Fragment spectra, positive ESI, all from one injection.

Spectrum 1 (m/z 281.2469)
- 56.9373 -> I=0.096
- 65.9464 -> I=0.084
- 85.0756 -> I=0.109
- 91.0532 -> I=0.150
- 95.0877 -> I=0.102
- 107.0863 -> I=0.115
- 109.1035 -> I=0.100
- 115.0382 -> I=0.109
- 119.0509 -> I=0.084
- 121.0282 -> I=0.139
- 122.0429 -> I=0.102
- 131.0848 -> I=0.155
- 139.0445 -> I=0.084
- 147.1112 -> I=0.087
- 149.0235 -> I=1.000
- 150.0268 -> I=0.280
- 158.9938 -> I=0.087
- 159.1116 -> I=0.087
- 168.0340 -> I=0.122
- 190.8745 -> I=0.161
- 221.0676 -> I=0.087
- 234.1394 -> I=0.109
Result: Ion formula probably C18H33O2+. A better scan would help confirm this. Much of the strong signal is not assigned to this ion. Eluted at 448 s.

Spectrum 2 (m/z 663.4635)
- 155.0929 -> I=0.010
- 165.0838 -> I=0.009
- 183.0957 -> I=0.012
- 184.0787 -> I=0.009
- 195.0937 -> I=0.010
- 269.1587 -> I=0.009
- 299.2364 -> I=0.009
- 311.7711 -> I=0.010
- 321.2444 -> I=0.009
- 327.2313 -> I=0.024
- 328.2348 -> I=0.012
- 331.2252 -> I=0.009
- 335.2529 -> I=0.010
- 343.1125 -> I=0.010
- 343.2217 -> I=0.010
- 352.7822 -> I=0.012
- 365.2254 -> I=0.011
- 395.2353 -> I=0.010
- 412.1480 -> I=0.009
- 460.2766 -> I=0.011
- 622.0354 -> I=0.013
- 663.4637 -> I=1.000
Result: Ion formula probably C33H68NaO11+. This ion alone may not settle the call. Eluted at 454 s.

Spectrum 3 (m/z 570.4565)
- 87.0449 -> I=0.073 (C4H7O2+)
- 89.0606 -> I=0.191 (C4H9O2+)
- 125.0721 -> I=0.091
- 133.0860 -> I=1.000 (C6H13O3+)
- 134.0897 -> I=0.162
- 177.1125 -> I=0.404 (C8H17O4+)
- 221.1374 -> I=0.094 (C10H21O5+)
- 239.1476 -> I=0.111 (C10H23O6+)
- 240.1513 -> I=0.073
- 283.1757 -> I=0.099 (C12H27O7+)
- 291.2289 -> I=0.086 (C19H31O2+)
- 310.3267 -> I=0.070
- 313.1765 -> I=0.071
- 327.2210 -> I=0.098
- 328.2261 -> I=0.075
- 340.9693 -> I=0.074
- 371.2261 -> I=0.521 (C16H35O9+ (loss of C13H29N))
- 372.2279 -> I=0.213
- 373.2350 -> I=0.070
- 377.1699 -> I=0.070
- 406.0131 -> I=0.074
- 490.0133 -> I=0.107
Result: Ion formula probably C29H64NO9+. (p = 0.58). Eluted at 458 s.
Possible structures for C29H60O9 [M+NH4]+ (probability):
- 0.20 CCCCCCCCCCCCCOCCOCCOCCOCCOCCOCCOCCOCCO
- 0.09 CC(C)CCCCCCCCCCOCCOCCOCCOCCOCCOCCOCCOCCO
- 0.71 something else

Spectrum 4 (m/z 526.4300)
- 82.9458 -> I=0.124
- 89.0600 -> I=0.656
- 125.0231 -> I=0.121 (C6H5O3+)
- 133.0853 -> I=0.744
- 146.1049 -> I=0.115
- 151.0977 -> I=0.115 (C6H15O4+)
- 175.1014 -> I=0.115
- 177.1125 -> I=0.387
- 190.1583 -> I=0.119 (C13H20N+)
- 195.1242 -> I=0.218 (C8H19O5+)
- 211.1389 -> I=0.113
- 235.1427 -> I=0.115
- 250.1897 -> I=0.115
- 262.1092 -> I=0.132
- 266.9651 -> I=0.126
- 283.1739 -> I=0.176 (C12H27O7+)
- 299.0095 -> I=0.148
- 307.1727 -> I=0.139
- 312.3223 -> I=0.117
- 327.2012 -> I=1.000 (C14H31O8+ (loss of C13H29N))
- 328.2058 -> I=0.141
- 329.2240 -> I=0.124
Result: Ion C27H60NO8+, likely [M+NH4]+ of C27H56O8; structure open. Class: Organooxygen compounds. A better scan would help confirm this. (p = 0.82). Eluted at 460 s.
Possible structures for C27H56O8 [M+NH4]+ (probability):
- 0.15 CCCCCCCCCCCCCOCCOCCOCCOCCOCCOCCOCCO
- 0.05 CCCCCCCCCCCC(C)OCCOCCOCCOCCOCCOCCOCCO (in silico)
- 0.80 something else

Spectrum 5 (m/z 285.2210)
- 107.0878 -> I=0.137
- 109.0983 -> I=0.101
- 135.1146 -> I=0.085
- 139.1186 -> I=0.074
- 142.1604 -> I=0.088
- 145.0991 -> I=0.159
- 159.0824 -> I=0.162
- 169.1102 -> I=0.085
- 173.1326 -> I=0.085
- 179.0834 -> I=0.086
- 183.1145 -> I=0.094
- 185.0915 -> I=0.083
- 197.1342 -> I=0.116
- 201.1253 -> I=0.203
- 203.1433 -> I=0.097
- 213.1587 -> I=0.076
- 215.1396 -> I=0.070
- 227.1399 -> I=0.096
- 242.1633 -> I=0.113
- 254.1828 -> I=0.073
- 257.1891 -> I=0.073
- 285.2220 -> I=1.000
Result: Ion formula probably C20H29O+. Eluted at 468 s.

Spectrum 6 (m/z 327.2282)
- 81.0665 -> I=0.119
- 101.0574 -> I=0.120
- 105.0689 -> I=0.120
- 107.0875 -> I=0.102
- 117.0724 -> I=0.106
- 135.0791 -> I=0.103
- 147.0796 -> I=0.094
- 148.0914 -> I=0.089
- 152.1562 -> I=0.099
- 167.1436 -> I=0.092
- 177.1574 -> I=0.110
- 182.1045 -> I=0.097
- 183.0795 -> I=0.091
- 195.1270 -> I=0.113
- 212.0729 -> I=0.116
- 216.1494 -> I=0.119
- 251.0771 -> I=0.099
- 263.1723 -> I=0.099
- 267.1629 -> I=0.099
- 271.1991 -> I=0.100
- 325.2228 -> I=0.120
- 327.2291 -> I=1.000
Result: Composition C20H32NaO2+; not identified further. This ion alone may not settle the call. Eluted at 476 s.

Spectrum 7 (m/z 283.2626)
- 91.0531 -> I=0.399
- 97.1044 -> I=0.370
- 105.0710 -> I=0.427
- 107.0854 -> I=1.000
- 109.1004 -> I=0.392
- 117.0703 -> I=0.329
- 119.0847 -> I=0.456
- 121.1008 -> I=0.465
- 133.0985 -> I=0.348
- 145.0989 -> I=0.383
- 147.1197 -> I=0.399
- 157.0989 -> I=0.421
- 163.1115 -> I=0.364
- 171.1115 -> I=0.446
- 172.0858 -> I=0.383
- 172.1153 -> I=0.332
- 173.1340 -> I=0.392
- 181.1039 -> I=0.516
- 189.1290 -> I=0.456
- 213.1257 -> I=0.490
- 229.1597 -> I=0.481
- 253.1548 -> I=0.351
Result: Ion formula probably C18H35O2+. Much of the strong signal is not assigned to this ion. Eluted at 480 s.

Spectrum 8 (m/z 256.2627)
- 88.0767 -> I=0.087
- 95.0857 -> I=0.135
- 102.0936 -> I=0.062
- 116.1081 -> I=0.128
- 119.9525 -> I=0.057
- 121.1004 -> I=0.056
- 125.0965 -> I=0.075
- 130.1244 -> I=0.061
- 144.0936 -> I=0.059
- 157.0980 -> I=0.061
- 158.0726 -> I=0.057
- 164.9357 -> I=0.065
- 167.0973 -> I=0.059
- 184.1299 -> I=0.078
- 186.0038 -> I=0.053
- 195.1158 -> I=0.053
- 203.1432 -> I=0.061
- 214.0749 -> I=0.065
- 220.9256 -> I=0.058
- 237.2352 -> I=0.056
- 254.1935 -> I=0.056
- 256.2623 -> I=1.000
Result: Ion formula probably C16H34NO+. Eluted at 481 s.

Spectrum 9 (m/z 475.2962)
- 251.0466 -> I=0.791
- 252.0489 -> I=0.131
- 307.1083 -> I=1.000 (C16H20O4P+ (loss of C12H24))
- 308.1121 -> I=0.122
- 363.1709 -> I=0.717 (C20H28O4P+ (loss of C8H16))
- 364.1732 -> I=0.127
- 365.1775 -> I=0.032
- 419.2338 -> I=0.062 (C24H36O4P+ (loss of C4H8))
Result: [M+H]+ of C28H43O4P; best candidate, uncertain: bis(2,4-ditert-butylphenyl) hydrogen phosphate, CC(C)(C)c1ccc(OP(=O)(O)Oc2ccc(C(C)(C)C)cc2C(C)(C)C)c(C(C)(C)C)c1. Class: Organic phosphoric acids and derivatives. (p = 0.57). Eluted at 487 s.
Possible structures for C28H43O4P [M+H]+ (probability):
- 0.57 bis(2,4-ditert-butylphenyl) hydrogen phosphate, CC(C)(C)c1ccc(OP(=O)(O)Oc2ccc(C(C)(C)C)cc2C(C)(C)C)c(C(C)(C)C)c1
- 0.43 something else

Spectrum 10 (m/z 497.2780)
- 133.0891 -> I=0.019
- 147.0820 -> I=0.014 (C10H11O+)
- 168.0339 -> I=0.013
- 185.1130 -> I=0.015
- 193.0486 -> I=0.014
- 195.1075 -> I=0.014
- 252.0512 -> I=0.016
- 253.0536 -> I=0.017
- 270.1117 -> I=0.016
- 307.1866 -> I=0.016
- 309.1200 -> I=0.018 (C14H23NaO4P+ (loss of C14H20))
- 352.1067 -> I=0.014
- 385.1490 -> I=0.040
- 386.1125 -> I=0.016
- 386.1555 -> I=0.023
- 441.2137 -> I=0.300 (C24H35NaO4P+ (loss of C4H8))
- 442.2173 -> I=0.147
- 443.2198 -> I=0.024
- 460.7953 -> I=0.015
- 492.4436 -> I=0.014
- 495.0186 -> I=0.016
- 497.2784 -> I=1.000 (C28H43NaO4P+ precursor)
Result: [M+Na]+ of C28H43O4P; best candidate, uncertain: bis(2,4-ditert-butylphenyl) hydrogen phosphate, CC(C)(C)c1ccc(OP(=O)(O)Oc2ccc(C(C)(C)C)cc2C(C)(C)C)c(C(C)(C)C)c1. Class: Organic phosphoric acids and derivatives. This ion alone may not settle the call. (p = 0.54). Eluted at 487 s.

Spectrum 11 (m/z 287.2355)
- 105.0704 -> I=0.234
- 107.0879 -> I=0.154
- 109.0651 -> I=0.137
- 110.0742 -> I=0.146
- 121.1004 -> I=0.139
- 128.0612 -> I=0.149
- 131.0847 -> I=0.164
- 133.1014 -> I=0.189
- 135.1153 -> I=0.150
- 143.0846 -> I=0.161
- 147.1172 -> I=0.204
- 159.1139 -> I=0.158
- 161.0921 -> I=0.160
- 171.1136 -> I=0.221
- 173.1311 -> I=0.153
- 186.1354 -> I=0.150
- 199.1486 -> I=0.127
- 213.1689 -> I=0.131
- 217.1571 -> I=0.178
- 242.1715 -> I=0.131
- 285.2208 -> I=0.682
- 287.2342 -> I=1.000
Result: Ion formula probably C20H31O+. Eluted at 488 s.

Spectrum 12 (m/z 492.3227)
- 251.0453 -> I=0.348 (C12H12O4P+)
- 252.0481 -> I=0.064
- 265.2627 -> I=0.031
- 307.1083 -> I=0.722 (C16H20O4P+ (loss of C12H27N))
- 308.1112 -> I=0.151
- 309.1149 -> I=0.037
- 363.1699 -> I=1.000 (C20H28O4P+ (loss of C8H19N))
- 364.1737 -> I=0.200
- 365.1788 -> I=0.061
- 419.2319 -> I=0.281 (C24H36O4P+ (loss of C4H11N))
- 420.2357 -> I=0.072
- 475.3001 -> I=0.077 (C28H44O4P+ (loss of NH3))
- 476.2961 -> I=0.032
Result: [M+NH4]+ of C28H43O4P; best candidate, uncertain: bis(2,4-ditert-butylphenyl) hydrogen phosphate, CC(C)(C)c1ccc(OP(=O)(O)Oc2ccc(C(C)(C)C)cc2C(C)(C)C)c(C(C)(C)C)c1. Class: Organic phosphoric acids and derivatives. (p = 0.62). Eluted at 488 s.
Possible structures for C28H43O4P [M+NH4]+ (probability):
- 0.62 bis(2,4-ditert-butylphenyl) hydrogen phosphate, CC(C)(C)c1ccc(OP(=O)(O)Oc2ccc(C(C)(C)C)cc2C(C)(C)C)c(C(C)(C)C)c1
- 0.04 bis(2,6-ditert-butylphenyl) hydrogen phosphate, CC(C)(C)c1cccc(C(C)(C)C)c1OP(=O)(O)Oc1c(C(C)(C)C)cccc1C(C)(C)C
- 0.03 bis(3,5-ditert-butylphenyl) hydrogen phosphate, CC(C)(C)c1cc(OP(=O)(O)Oc2cc(C(C)(C)C)cc(C(C)(C)C)c2)cc(C(C)(C)C)c1
- 0.31 something else

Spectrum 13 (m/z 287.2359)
- 95.0854 -> I=0.199 (C7H11+ (loss of C13H20O))
- 105.0696 -> I=0.142 (C8H9+ (loss of C12H22O))
- 119.0926 -> I=0.185
- 123.1178 -> I=0.188 (C9H15+ (loss of C11H16O))
- 135.0782 -> I=0.182
- 142.0792 -> I=0.223
- 145.1010 -> I=0.237 (C11H13+ (loss of C9H18O))
- 147.1183 -> I=0.188 (C11H15+ (loss of C9H16O))
- 157.1012 -> I=0.197 (C12H13+ (loss of C8H18O))
- 159.1158 -> I=0.263 (C12H15+ (loss of C8H16O))
- 161.0927 -> I=0.291
- 161.1284 -> I=0.136
- 173.1356 -> I=0.147
- 175.1475 -> I=0.223 (C13H19+ (loss of C7H12O))
- 177.1242 -> I=0.160
- 185.1308 -> I=0.187 (C14H17+ (loss of C6H14O))
- 187.1498 -> I=0.156 (C14H19+ (loss of C6H12O))
- 203.1412 -> I=0.129 (C14H19O+ (loss of C6H12))
- 213.1627 -> I=0.190 (C16H21+ (loss of C4H10O))
- 269.2254 -> I=0.139 (C20H29+ (loss of H2O))
- 285.2198 -> I=0.436
- 287.2364 -> I=1.000 (C20H31O+ precursor)
Result: Composition C20H31O+; not identified further. (p = 0.94). Eluted at 492 s.

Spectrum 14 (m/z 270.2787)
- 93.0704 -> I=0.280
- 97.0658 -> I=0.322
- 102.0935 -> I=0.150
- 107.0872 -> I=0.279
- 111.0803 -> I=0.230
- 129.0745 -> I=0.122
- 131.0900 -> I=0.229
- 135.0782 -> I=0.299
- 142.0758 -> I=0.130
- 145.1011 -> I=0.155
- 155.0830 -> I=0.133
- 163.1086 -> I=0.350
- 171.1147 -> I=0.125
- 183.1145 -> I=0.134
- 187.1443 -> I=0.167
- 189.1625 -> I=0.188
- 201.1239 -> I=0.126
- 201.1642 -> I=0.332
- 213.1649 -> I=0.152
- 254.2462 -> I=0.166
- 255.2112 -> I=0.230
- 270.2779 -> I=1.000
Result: Composition C17H36NO+; not identified further. A better scan would help confirm this. Much of the strong signal is not assigned to this ion. Eluted at 496 s.

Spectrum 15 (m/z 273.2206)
- 91.0544 -> I=0.139 (C7H7+ (loss of C12H22O))
- 97.0653 -> I=0.398 (C6H9O+ (loss of C13H20))
- 107.0861 -> I=0.225 (C8H11+ (loss of C11H18O))
- 111.0802 -> I=0.334 (C7H11O+ (loss of C12H18))
- 119.0851 -> I=0.182 (C9H11+ (loss of C10H18O))
- 123.0807 -> I=0.209 (C8H11O+ (loss of C11H18))
- 131.0861 -> I=0.176 (C10H11+ (loss of C9H18O))
- 133.1003 -> I=0.153 (C10H13+ (loss of C9H16O))
- 135.0788 -> I=0.169 (C9H11O+ (loss of C10H18))
- 145.1016 -> I=0.300 (C11H13+ (loss of C8H16O))
- 147.1165 -> I=0.156 (C11H15+ (loss of C8H14O))
- 149.0973 -> I=0.300 (C10H13O+ (loss of C9H16))
- 159.1160 -> I=0.225 (C12H15+ (loss of C7H14O))
- 162.1046 -> I=0.243
- 163.1109 -> I=0.293 (C11H15O+ (loss of C8H14))
- 188.1180 -> I=0.151
- 189.1294 -> I=0.148 (C13H17O+ (loss of C6H12))
- 189.1643 -> I=0.139 (C14H21+ (loss of C5H8O))
- 201.1644 -> I=0.438 (C15H21+ (loss of C4H8O))
- 202.1663 -> I=0.201
- 258.1985 -> I=0.149
- 273.2211 -> I=1.000 (C19H29O+ precursor)
Result: Ion C19H29O+, likely [M+H]+ of C19H28O; structure open. (p = 0.89). Eluted at 497 s.
Possible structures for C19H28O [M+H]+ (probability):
- 0.05 COC1=CC2=C(CC1)C1CCC3(C)CCCC3C1CC2
- 0.05 CC1CCC2C1CCC1C2CC=C2CC(=O)CCC21C
- 0.90 something else

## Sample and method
Source given for the study: environmental samples
Acquired on: maXis
Preparation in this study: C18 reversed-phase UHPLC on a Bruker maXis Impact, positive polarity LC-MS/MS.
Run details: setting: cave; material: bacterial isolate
Data set: Cave Bacteria Metabolic Profiling
